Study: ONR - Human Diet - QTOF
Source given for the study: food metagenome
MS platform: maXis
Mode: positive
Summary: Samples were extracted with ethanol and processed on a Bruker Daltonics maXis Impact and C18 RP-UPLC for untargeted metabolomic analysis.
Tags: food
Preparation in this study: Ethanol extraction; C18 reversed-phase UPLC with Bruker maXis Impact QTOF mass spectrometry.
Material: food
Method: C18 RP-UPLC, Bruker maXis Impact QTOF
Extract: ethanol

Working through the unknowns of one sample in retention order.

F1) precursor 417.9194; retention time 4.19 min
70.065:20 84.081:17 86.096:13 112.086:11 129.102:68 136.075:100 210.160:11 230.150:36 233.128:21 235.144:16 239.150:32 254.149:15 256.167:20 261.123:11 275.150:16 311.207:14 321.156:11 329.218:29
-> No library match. No confident formula. Small ions: 86.096 C5H12N+, 84.081 C5H10N+, 70.065 C4H8N+. Commonly read as 84.081 (lysine or pipecolate immonium), 70.065 (proline immonium), though other structures fit.

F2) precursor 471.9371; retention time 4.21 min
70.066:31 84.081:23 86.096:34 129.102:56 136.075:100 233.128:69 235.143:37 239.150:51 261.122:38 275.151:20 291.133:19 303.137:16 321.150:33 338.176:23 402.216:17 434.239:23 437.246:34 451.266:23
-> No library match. No confident formula. Small ions: 86.096 C5H12N+, 84.081 C5H10N+, 70.066 C4H8N+. Commonly read as 86.096 (leucine or isoleucine immonium), 84.081 (lysine or pipecolate immonium), 70.066 (proline immonium), though other structures fit.

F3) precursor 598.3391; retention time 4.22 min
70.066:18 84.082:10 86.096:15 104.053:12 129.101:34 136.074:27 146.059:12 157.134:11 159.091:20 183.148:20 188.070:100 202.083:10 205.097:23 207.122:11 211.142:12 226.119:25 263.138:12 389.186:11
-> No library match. No confident formula. Small ions: 159.091 C10H11N2+, 86.096 C5H12N+, 70.066 C4H8N+. Commonly read as 159.091 (tryptophan immonium), 70.066 (proline immonium), though other structures fit.

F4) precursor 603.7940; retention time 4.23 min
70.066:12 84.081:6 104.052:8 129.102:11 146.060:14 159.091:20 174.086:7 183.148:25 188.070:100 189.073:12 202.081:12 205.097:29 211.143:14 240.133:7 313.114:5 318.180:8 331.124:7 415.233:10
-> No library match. No confident formula. Small ions: 174.086 C6H12N3O3+, 159.091 C10H11N2+, 70.066 C4H8N+. Commonly read as 159.091 (tryptophan immonium), though other structures fit.

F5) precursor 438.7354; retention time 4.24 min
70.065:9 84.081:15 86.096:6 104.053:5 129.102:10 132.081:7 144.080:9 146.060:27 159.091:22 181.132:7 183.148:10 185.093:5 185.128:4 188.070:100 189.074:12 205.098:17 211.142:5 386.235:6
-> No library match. No confident formula. Small ions: 159.091 C10H11N2+, 84.081 C5H10N+, 70.065 C4H8N+. Commonly read as 159.091 (tryptophan immonium), though other structures fit.

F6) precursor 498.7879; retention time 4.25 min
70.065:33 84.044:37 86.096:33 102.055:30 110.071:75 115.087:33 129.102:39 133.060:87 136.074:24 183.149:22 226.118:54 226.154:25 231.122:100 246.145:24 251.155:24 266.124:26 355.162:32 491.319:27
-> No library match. No confident formula. Small ions: 86.096 C5H12N+, 84.044 C4H6NO+, 70.065 C4H8N+. Commonly read as 86.096 (leucine or isoleucine immonium), 84.044 (glutamate or glutamine fragment), 70.065 (proline immonium), though other structures fit.

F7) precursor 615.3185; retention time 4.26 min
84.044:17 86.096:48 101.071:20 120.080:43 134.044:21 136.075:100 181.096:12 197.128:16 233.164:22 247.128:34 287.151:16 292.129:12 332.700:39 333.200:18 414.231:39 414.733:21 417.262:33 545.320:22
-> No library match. No confident formula. Small ions: 101.071 C4H9N2O+, 86.096 C5H12N+, 84.044 C4H6NO+. Commonly read as 86.096 (leucine or isoleucine immonium), 84.044 (glutamate or glutamine fragment), though other structures fit.

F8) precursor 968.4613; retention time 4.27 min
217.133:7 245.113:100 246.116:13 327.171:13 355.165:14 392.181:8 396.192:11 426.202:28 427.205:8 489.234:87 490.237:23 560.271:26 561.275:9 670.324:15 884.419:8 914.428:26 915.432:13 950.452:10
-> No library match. No confident formula. Losses from the precursor: H2O to 950.452, 3 H2O to 914.428.

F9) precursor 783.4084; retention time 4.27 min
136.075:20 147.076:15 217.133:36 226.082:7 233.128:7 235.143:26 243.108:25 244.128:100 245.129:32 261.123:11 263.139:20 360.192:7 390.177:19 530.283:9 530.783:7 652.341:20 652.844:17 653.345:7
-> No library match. No confident formula. Small ions: 147.076 C5H11N2O3+.

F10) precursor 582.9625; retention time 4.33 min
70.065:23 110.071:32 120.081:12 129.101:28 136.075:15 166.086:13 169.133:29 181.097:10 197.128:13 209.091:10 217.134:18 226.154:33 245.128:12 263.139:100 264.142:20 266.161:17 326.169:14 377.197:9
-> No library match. No confident formula. Small ions: 70.065 C4H8N+. Commonly read as 70.065 (proline immonium), though other structures fit.

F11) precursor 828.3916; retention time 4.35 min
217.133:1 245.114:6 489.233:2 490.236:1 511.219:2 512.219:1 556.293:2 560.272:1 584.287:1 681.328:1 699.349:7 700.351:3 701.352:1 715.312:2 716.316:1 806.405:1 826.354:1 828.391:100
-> Tentatively CC(NC(=O)C(NC(=O)C(N)Cc1ccccc1)C(C)C)C(=O)N1CCCC1C(=O)NC(Cc1ccccc1)C(=O)N1CCCC1C(=O)NC(CCC(=O)O)C(=O)O or a related isomer (C41H55N7O10, [M+Na]+). Likely class: Carboxylic acids and derivatives. This ion alone may not settle the call. Estimated probability 0.53.

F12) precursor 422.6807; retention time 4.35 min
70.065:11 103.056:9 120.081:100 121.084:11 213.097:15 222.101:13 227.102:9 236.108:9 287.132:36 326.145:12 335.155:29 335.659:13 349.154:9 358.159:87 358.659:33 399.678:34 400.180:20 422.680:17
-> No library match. No confident formula. Small ions: 70.065 C4H8N+.

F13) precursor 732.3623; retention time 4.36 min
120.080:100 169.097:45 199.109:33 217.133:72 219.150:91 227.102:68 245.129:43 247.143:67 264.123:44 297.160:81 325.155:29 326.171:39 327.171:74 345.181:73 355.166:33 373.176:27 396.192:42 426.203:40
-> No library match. No confident formula.

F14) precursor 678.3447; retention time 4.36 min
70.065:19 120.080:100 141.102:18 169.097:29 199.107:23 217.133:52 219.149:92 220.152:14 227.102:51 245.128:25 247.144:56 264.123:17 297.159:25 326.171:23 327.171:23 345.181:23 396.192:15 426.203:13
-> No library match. No confident formula. Small ions: 70.065 C4H8N+. Commonly read as 70.065 (proline immonium), though other structures fit.

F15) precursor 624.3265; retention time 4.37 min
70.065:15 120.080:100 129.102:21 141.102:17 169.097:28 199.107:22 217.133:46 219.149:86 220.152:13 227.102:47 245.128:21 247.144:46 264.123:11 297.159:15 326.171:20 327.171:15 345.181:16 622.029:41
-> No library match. No confident formula. Small ions: 70.065 C4H8N+.

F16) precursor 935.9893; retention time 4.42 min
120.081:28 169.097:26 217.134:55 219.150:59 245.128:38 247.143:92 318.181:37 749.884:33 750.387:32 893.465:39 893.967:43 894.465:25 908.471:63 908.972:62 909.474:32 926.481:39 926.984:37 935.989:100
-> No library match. No confident formula.

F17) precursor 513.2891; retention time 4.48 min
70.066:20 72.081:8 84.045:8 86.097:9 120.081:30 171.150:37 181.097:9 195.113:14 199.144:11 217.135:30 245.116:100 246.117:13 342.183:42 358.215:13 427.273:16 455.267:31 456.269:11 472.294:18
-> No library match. No confident formula. Small ions: 86.097 C5H12N+, 72.081 C4H10N+, 70.066 C4H8N+. Commonly read as 70.066 (proline immonium), though other structures fit.

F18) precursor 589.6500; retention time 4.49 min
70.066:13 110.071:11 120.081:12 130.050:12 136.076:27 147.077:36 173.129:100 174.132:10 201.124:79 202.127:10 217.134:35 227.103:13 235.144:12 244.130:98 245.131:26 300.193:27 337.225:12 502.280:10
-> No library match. No confident formula. Small ions: 136.076 C8H10NO+, 130.050 C5H8NO3+, 70.066 C4H8N+. Commonly read as 136.076 (tyrosine immonium), though other structures fit.

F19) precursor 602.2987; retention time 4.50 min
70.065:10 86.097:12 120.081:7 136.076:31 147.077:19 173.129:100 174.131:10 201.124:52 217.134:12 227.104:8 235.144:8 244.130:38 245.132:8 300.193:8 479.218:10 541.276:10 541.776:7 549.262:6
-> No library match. No confident formula. Small ions: 136.076 C8H10NO+, 86.097 C5H12N+, 70.065 C4H8N+. Commonly read as 136.076 (tyrosine immonium), though other structures fit.

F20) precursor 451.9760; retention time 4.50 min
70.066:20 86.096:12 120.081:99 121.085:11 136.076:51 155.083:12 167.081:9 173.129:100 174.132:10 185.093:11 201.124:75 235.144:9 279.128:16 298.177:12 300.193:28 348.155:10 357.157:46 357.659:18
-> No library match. No confident formula. Small ions: 136.076 C8H10NO+, 86.096 C5H12N+, 70.066 C4H8N+. Commonly read as 136.076 (tyrosine immonium), 70.066 (proline immonium), though other structures fit.

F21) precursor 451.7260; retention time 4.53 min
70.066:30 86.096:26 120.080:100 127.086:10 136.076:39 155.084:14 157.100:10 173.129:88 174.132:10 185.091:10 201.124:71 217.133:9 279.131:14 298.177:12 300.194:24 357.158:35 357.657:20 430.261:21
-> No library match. No confident formula. Small ions: 136.076 C8H10NO+, 86.096 C5H12N+, 70.066 C4H8N+. Commonly read as 136.076 (tyrosine immonium), 86.096 (leucine or isoleucine immonium), 70.066 (proline immonium), though other structures fit.

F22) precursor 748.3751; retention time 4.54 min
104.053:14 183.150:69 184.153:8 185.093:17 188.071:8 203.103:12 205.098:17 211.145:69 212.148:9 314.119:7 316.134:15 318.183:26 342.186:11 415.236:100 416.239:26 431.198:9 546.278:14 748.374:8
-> Tentatively CSCCC(NC(=O)C(NC(=O)C(N)C(C)O)C(C)O)C(=O)N1CCCC1C(=O)NC(CC(C)C)C(=O)NC(Cc1c[nH]c2ccccc12)C(=O)O or a related isomer (C35H53N7O9S, [M+H]+). Likely class: Carboxylic acids and derivatives. Estimated probability 0.56.
Candidates for C35H53N7O9S [M+H]+, with the chance of each: CSCCC(NC(=O)C(NC(=O)C(N)C(C)O)C(C)O)C(=O)N1CCCC1C(=O)NC(CC(C)C)C(=O)NC(Cc1c[nH]c2ccccc12)C(=O)O: 0.56 | CCC(C)C(NC(=O)C1CCCN1C(=O)C(CCSC)NC(=O)C(NC(=O)C(N)C(C)O)C(C)O)C(=O)NC(Cc1c[nH]c2ccccc12)C(=O)O (in silico): 0.05 | none of these: 0.39

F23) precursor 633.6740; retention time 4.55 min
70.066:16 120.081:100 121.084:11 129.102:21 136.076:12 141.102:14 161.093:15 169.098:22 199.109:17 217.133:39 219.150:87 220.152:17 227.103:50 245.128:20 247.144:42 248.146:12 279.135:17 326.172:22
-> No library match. No confident formula. Small ions: 136.076 C8H10NO+, 129.102 C6H13N2O+.

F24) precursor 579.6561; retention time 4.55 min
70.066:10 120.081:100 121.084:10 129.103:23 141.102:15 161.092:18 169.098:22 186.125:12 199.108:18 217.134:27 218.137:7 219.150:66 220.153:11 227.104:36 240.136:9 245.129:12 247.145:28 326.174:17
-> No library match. No confident formula. Small ions: 141.102 C7H13N2O+, 129.103 C6H13N2O+, 70.066 C4H8N+.

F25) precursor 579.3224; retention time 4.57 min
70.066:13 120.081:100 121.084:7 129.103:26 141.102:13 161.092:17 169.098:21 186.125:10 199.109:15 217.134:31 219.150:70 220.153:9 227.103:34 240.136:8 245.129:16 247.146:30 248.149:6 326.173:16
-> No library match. No confident formula. Small ions: 141.102 C7H13N2O+, 129.103 C6H13N2O+.
